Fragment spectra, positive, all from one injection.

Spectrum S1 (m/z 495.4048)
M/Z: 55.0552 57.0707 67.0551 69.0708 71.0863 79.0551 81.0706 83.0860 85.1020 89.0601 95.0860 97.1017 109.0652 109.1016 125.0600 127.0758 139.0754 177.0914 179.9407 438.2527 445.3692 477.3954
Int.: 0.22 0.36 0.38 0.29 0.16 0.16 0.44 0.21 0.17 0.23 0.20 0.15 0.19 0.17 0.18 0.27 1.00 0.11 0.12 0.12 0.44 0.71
assignment: [C4H7+] [C4H9+] [C5H7+] [C5H9+] [C5H11+] [C6H7+] [C6H9+] [C6H11+] [C6H13+] - [C7H11+] [C7H13+] [C7H9O+] [C8H13+] [C7H9O2+] [C7H11O2+] [C8H11O2+] [C11H13O2+] - - [C29H49O3+] [C30H53O4+]
Result: Ion C30H55O5+, likely [M+H]+ of C30H54O5; structure open. (p = 0.84). Collision energy 27.5.

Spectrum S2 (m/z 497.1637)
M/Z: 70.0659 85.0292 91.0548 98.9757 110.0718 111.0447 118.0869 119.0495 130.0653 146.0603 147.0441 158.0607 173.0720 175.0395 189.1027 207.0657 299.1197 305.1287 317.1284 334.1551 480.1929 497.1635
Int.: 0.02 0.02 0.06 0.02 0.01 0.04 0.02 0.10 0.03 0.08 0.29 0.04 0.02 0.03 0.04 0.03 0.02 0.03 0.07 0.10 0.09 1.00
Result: Small ions: 130.0653 C9H8N+, 118.0869 C5H12NO2+, 111.0447 C6H7O2+, 110.0718 C5H8N3+, 91.0548 C7H7+. Possible markers: 91.0548 (benzyl or tropylium). Collision energy 27.5.

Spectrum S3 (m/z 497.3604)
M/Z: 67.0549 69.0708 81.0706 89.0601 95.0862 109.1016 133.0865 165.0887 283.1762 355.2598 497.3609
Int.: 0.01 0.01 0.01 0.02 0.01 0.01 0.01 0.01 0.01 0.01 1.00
assignment: [C5H7+] [C5H9+] [C6H9+] - [C7H11+] [C8H13+] - [C8H14NaO2+] - - [precursor]
Result: Ion formula probably C30H50NaO4+. (p = 0.74). Collision energy 27.5.

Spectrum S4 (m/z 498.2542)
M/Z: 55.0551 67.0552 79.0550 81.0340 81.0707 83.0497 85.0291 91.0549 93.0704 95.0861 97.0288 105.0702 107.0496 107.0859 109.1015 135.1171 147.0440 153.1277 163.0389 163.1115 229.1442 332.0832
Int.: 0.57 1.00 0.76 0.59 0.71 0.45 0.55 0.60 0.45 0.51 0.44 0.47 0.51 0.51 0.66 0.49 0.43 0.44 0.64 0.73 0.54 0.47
assignment: [C4H7+] [C5H7+] [C6H7+] [C5H5O+] [C6H9+] [C5H7O+] [C4H5O2+] [C7H7+] [C7H9+] [C7H11+] [C5H5O2+] [C8H9+] [C7H7O+] [C8H11+] [C8H13+] [C10H15+] [C9H7O2+] [C10H17O+] [C9H7O3+] [C11H15O+] [C12H21O4+] [C9H18NO12+]
Result: Ion formula probably C21H40NO12+. (p = 0.79). Collision energy 27.5.

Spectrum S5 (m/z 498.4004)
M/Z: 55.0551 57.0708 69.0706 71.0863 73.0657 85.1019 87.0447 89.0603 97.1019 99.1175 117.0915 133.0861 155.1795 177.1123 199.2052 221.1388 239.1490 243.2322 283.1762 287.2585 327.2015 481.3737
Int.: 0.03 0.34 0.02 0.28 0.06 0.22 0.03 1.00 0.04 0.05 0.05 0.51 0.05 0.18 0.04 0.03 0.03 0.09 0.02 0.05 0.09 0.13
assignment: - [C4H9+] - [C5H11+] [C4H9O+] [C6H13+] - [C4H9O2+] - [C7H15+] [C6H13O2+] [C6H13O3+] [C11H23+] [C8H17O4+] - - - [C15H31O2+] - - [C14H31O8+] [C25H53O8+]
Result: [M+NH4]+ of C25H52O8; a weak lead is CCCCCCCCCCCOCCOCCOCCOCCOCCOCCOCCO or something close to it. Likely class: Organooxygen compounds. (p = 0.52). Collision energy 27.5.
Ranked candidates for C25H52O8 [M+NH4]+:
  CCCCCCCCCCOCC(C)OCCOCCOCCOCCOCCOCCO (30%)
  CCCCCCCCCCCOCCOCCOCCOCCOCCOCCOCCO (12%)
  none of these (58%)

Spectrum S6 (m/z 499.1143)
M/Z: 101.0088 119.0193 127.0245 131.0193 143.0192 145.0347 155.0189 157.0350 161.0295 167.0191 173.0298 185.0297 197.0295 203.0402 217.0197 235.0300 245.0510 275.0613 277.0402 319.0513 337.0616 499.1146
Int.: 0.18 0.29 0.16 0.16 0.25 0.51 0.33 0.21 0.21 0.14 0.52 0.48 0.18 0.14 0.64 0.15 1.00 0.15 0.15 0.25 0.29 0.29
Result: Neutral losses: C6H10O5 to 337.0616, C6H12O6 to 319.0513. Collision energy 27.5.

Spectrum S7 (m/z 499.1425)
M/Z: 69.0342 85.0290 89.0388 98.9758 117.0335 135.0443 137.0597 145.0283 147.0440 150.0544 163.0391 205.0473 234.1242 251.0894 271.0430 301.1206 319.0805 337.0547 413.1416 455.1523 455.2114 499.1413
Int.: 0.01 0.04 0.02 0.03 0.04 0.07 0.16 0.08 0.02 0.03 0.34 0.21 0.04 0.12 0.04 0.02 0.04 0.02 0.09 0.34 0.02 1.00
assignment: [C4H5O+] [C4H5O2+] [C7H5+] - [C8H5O+] [C8H7O2+] [C8H9O2+] [C9H5O2+] [C9H7O2+] - [C9H7O3+] [C9H10NaO4+] - [C11H16NaO5+] [C9H12NaO8+] - - - [C17H26NaO10+] [C19H28NaO11+] - [precursor]
Result: Ion C20H28NaO13+, likely [M+Na]+ of C20H28O13; structure open. (p = 0.75). Collision energy 27.5.

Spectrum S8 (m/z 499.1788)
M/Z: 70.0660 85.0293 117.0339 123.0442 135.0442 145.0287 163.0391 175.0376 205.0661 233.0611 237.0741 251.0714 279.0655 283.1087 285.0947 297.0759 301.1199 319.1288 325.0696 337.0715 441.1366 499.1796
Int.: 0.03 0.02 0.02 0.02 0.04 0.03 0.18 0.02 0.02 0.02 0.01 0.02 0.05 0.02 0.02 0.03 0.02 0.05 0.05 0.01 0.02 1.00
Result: Small ions: 123.0442 C7H7O2+. Collision energy 27.5.

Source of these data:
Study organism: Phyllostachys edulis
MS platform: Q Exactive
Study: Reference metabolome of Phyllostachys edulis, several tissues, redundant spectra removed
